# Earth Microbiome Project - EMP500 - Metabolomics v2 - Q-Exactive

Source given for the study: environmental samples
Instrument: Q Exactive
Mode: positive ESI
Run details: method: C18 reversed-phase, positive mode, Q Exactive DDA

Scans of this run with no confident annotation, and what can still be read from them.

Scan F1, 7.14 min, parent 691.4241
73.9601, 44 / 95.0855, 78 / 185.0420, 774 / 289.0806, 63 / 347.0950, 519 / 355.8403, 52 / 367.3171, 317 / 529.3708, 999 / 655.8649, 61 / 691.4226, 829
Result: Neutral losses: C6H10O5 to 529.3708, C12H20O10 to 367.3171. Formula candidates: C33H64NaO13+ (score 0.55, explains 79%). The first would be C33H64O13 as [M+Na]+. Assuming C33H64NaO13+: main product ions: 529.3708 C27H54NaO8+, 367.3171 C21H44NaO3+, 347.0950 C12H20NaO10+, 185.0420 C6H10NaO5+, 95.0855 C7H11+. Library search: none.

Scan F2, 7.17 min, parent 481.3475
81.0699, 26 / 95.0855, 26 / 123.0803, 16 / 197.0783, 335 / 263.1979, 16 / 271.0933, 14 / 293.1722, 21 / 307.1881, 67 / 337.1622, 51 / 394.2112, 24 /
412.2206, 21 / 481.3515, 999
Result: Small ions: 95.0855 C7H11+, 81.0699 C6H9+. Formula: undetermined. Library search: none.

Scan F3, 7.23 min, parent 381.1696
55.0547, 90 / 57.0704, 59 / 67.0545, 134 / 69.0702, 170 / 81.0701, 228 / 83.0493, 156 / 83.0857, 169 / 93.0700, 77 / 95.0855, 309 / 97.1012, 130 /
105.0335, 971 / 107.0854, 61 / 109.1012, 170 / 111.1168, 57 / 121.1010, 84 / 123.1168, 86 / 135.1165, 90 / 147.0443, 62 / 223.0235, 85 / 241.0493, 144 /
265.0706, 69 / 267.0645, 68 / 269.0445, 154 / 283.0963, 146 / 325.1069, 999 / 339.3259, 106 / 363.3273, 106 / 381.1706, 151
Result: C23H25O5+; most likely C23H24O5 as [M+H]+. No structure assigned. (p = 0.80).
Fragment ions: 55.0547 = C4H7+; 57.0704 = C4H9+; 67.0545 = C5H7+; 69.0702 = C5H9+; 81.0701 = C6H9+; 83.0493 = C5H7O+; 83.0857 = C6H11+; 93.0700 = C7H9+; 95.0855 = C7H11+; 97.1012 = C7H13+; 105.0335 = C7H5O+; 107.0854 = C8H11+; 109.1012 = C8H13+; 111.1168 = C8H15+; 123.1168 = C9H15+; 147.0443 = C9H7O2+; 241.0493 = C14H9O4+; 267.0645 = C16H11O4+; 269.0445 = C15H9O5+; 283.0963 = C17H15O4+ (loss of C6H10O); 325.1069 = C19H17O5+ (loss of C4H8); 381.1706 = C23H25O5+ (precursor)

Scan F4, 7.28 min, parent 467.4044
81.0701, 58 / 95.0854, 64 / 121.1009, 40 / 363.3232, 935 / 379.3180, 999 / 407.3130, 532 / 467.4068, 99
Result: Small ions: 95.0854 C7H11+, 81.0701 C6H9+. Formula: undetermined. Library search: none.

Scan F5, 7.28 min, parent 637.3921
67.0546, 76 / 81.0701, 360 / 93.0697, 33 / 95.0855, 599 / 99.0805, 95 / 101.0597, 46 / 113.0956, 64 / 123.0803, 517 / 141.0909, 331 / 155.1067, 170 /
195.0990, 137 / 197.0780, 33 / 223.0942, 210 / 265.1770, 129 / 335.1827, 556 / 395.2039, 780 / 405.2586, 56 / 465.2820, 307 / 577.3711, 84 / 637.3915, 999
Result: Neutral losses: C2H4O2 to 577.3711. Small ions: 155.1067 C9H15O2+, 141.0909 C8H13O2+, 123.0803 C8H11O+, 113.0956 C7H13O+, 101.0597 C5H9O2+, 99.0805 C6H11O+, 95.0855 C7H11+, 81.0701 C6H9+, 67.0546 C5H7+. Formula: undetermined. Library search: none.

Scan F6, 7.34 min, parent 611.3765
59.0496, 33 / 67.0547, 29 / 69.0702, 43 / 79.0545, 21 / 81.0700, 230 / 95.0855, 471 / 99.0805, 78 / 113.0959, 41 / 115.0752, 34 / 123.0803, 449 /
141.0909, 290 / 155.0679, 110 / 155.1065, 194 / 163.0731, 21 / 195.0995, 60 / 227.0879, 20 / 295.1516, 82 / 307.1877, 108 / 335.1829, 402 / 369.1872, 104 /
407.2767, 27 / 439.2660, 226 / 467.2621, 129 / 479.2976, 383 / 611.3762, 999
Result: Small ions: 155.1065 C9H15O2+, 141.0909 C8H13O2+, 123.0803 C8H11O+, 115.0752 C6H11O2+, 113.0959 C7H13O+, 99.0805 C6H11O+, 95.0855 C7H11+, 81.0700 C6H9+, 69.0702 C5H9+, 59.0496 C3H7O+. Formula candidates: C31H56NaO10+ (score 0.32, explains 98%). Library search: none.

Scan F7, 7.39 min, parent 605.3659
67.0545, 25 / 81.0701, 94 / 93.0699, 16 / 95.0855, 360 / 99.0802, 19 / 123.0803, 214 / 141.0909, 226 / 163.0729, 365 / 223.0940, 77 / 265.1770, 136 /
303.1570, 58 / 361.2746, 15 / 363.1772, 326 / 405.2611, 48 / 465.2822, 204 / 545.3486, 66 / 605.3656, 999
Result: C29H58KO10+; most likely C29H58O10 as [M+K]+. No structure assigned. Likely class: Carboxylic acids and derivatives. This ion alone may not settle the call. (p = 0.86).
Fragment ions: 67.0545 = C5H7+; 81.0701 = C6H9+; 93.0699 = C7H9+; 95.0855 = C7H11+; 99.0802 = C6H11O+; 123.0803 = C8H11O+; 141.0909 = C8H13O2+; 303.1570 = C13H28KO5+; 363.1772 = C15H32KO7+; 605.3656 = C29H58KO10+ (precursor)

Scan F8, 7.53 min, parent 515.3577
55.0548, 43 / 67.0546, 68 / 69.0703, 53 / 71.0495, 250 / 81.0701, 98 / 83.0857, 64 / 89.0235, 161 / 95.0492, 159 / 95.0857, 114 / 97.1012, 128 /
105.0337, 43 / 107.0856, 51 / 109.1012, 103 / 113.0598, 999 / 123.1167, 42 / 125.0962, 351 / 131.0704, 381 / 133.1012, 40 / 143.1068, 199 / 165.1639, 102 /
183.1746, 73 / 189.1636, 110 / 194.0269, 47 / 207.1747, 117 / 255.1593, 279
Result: Best ion formula, uncertain: C28H51O8+. (p = 0.87).
Fragment ions: 55.0548 = C4H7+; 67.0546 = C5H7+; 69.0703 = C5H9+; 71.0495 = C4H7O+; 81.0701 = C6H9+; 83.0857 = C6H11+; 89.0235 = C3H5O3+; 95.0492 = C6H7O+; 95.0857 = C7H11+; 97.1012 = C7H13+; 105.0337 = C7H5O+; 107.0856 = C8H11+; 109.1012 = C8H13+; 113.0598 = C6H9O2+; 123.1167 = C9H15+; 125.0962 = C8H13O+; 131.0704 = C6H11O3+; 133.1012 = C10H13+; 143.1068 = C8H15O2+; 165.1639 = C12H21+; 183.1746 = C12H23O+; 189.1636 = C14H21+; 207.1747 = C14H23O+; 255.1593 = C14H23O4+

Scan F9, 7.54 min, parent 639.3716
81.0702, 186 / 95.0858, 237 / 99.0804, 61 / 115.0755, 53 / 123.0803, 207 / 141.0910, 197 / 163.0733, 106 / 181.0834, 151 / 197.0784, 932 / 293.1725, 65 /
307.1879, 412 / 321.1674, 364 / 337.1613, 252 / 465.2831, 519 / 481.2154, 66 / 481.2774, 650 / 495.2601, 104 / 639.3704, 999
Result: Formula candidates: C32H56NaO11+ (score 0.66, explains 91%). The first would be C32H56O11 as [M+Na]+. Assuming C32H56NaO11+: peaks explained: 481.2774 C24H42NaO8+, 465.2831 C24H42NaO7+, 337.1613 C16H26NaO6+, 321.1674 C16H26NaO5+, 307.1879 C16H28NaO4+, 293.1725 C15H26NaO4+, 197.0784 C8H14NaO4+, 181.0834 C8H14NaO3+, 163.0733 C8H12NaO2+, 141.0910 C8H13O2+, 123.0803 C8H11O+, 115.0755 C6H11O2+, 99.0804 C6H11O+, 95.0858 C7H11+, 81.0702 C6H9+. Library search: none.

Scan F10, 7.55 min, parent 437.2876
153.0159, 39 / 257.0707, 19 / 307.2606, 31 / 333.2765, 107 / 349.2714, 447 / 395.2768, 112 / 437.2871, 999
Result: Neutral losses: C2H2O to 395.2768. Formula candidates: C23H42NaO6+ (score 0.27, explains 77%). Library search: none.

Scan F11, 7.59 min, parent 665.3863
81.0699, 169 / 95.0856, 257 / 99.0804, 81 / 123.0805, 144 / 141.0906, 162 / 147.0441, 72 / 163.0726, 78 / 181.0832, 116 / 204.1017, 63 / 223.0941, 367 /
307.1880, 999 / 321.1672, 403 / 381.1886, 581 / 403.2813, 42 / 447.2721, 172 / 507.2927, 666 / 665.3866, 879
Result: Small ions: 141.0906 C8H13O2+, 123.0805 C8H11O+, 99.0804 C6H11O+, 95.0856 C7H11+, 81.0699 C6H9+. Formula candidates: C34H58NaO11+ (score 0.27, explains 93%). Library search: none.

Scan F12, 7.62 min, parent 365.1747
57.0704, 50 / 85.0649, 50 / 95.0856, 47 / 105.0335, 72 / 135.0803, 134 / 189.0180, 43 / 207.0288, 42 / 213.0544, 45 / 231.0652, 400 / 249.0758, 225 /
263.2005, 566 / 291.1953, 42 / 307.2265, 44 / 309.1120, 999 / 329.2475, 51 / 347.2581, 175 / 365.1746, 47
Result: C23H25O4+; most likely C23H24O4 as [M+H]+. No structure assigned. Likely class: Benzene and substituted derivatives. (p = 0.87).
Fragment ions: 57.0704 = C4H9+; 85.0649 = C5H9O+; 95.0856 = C7H11+; 105.0335 = C7H5O+; 135.0803 = C9H11O+; 213.0544 = C13H9O3+; 231.0652 = C13H11O4+; 309.1120 = C19H17O4+ (loss of C4H8); 365.1746 = C23H25O4+ (precursor)

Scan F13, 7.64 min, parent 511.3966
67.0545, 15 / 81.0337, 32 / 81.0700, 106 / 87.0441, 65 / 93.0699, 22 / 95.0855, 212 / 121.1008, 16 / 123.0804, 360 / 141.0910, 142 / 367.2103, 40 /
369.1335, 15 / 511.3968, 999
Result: Small ions: 141.0910 C8H13O2+, 123.0804 C8H11O+, 95.0855 C7H11+, 93.0699 C7H9+, 87.0441 C4H7O2+, 81.0700 C6H9+, 81.0337 C5H5O+. Formula candidates: C28H56NaO6+ (score 0.13, explains 83%). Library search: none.

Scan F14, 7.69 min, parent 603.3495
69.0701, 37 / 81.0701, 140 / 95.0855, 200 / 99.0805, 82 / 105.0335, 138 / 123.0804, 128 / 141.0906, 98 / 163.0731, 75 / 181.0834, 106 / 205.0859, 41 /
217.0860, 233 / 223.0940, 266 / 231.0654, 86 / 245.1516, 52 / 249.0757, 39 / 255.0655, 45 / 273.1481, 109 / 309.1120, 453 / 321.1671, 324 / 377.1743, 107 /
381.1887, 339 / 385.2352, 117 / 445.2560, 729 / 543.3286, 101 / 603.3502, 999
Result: Neutral losses: C2H4O2 to 543.3286. Small ions: 141.0906 C8H13O2+, 123.0804 C8H11O+, 99.0805 C6H11O+, 95.0855 C7H11+, 81.0701 C6H9+, 69.0701 C5H9+. Formula candidates: C32H52NaO9+ (score 0.22, explains 96%). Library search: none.

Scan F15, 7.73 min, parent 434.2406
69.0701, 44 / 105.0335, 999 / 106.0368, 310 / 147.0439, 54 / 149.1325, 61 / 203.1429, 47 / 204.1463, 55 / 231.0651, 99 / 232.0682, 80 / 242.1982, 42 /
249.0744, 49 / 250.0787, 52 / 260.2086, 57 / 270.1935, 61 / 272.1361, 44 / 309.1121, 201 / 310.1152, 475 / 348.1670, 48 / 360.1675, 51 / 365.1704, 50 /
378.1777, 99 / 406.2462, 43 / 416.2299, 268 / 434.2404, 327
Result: Ion formula C28H33O4+; adduct and structure open. What was isolated is the M+1 isotope of that ion. (p = 0.97)

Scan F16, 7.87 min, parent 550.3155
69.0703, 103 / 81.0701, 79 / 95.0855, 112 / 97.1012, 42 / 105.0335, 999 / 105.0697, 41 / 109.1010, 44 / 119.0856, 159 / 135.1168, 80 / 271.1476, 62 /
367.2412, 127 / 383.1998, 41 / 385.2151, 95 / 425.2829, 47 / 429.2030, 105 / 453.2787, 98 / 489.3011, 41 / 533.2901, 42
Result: Formula candidates: C33H44NO6+ (score 0.72, explains 91%). Assuming C33H44NO6+: main product ions: 533.2901 C33H41O6+, 489.3011 C32H41O4+, 453.2787 C32H37O2+, 425.2829 C31H37O+, 385.2151 C27H29O2+, 367.2412 C28H31+, 271.1476 C21H19+, 119.0856 C9H11+, 109.1010 C8H13+, 105.0697 C8H9+, 105.0335 C7H5O+, 97.1012 C7H13+, 95.0855 C7H11+, 81.0701 C6H9+, 69.0703 C5H9+. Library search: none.

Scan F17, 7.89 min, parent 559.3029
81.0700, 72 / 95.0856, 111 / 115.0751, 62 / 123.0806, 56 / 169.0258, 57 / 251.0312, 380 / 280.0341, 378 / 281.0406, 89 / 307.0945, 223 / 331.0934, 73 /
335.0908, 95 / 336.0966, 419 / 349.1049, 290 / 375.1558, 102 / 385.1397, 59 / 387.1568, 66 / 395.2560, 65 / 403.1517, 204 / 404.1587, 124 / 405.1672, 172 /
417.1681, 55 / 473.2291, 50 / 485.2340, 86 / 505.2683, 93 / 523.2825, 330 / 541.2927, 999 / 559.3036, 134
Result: Neutral losses: H2O to 541.2927, 2 H2O to 523.2825. Formula candidates: C33H44NaO6+ (score 0.59, explains 90%). The first would be C33H44O6 as [M+Na]+. Assuming C33H44NaO6+: assigned ions: 541.2927 C33H42NaO5+, 473.2291 C28H34NaO5+, 417.1681 C24H26NaO5+, 405.1672 C23H26NaO5+, 403.1517 C23H24NaO5+, 395.2560 C24H36NaO3+, 387.1568 C23H24NaO4+, 375.1558 C22H24NaO4+, 349.1049 C19H18NaO5+, 335.0908 C20H15O5+, 331.0934 C19H16NaO4+, 307.0945 C17H16NaO4+, 251.0312 C13H8NaO4+, 169.0258 C9H6NaO2+, 123.0806 C8H11O+, 115.0751 C6H11O2+, 95.0856 C7H11+, 81.0700 C6H9+. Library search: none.

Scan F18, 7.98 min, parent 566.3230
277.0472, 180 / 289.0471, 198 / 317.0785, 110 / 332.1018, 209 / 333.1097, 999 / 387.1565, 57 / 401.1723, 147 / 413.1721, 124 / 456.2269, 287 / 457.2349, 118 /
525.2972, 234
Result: Best ion formula, uncertain: C35H45NNaO4+. This ion alone may not settle the call. (p = 0.83).
Fragment ions: 277.0472 = C15H10NaO4+; 289.0471 = C16H10NaO4+; 317.0785 = C18H14NaO4+; 332.1018 = C19H17NaO4+•; 333.1097 = C19H18NaO4+; 387.1565 = C23H24NaO4+; 401.1723 = C24H26NaO4+; 413.1721 = C25H26NaO4+; 456.2269 = C28H33NaO4+•; 457.2349 = C28H34NaO4+; 525.2972 = C33H42NaO4+ (loss of C2H3N)

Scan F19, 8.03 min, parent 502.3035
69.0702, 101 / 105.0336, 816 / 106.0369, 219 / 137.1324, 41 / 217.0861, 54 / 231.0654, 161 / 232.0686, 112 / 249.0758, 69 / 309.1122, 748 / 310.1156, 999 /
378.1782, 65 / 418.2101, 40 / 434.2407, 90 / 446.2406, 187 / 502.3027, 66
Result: Ion formula C33H41O4+; adduct and structure open. What was isolated is the M+1 isotope of that ion. (p = 0.96)
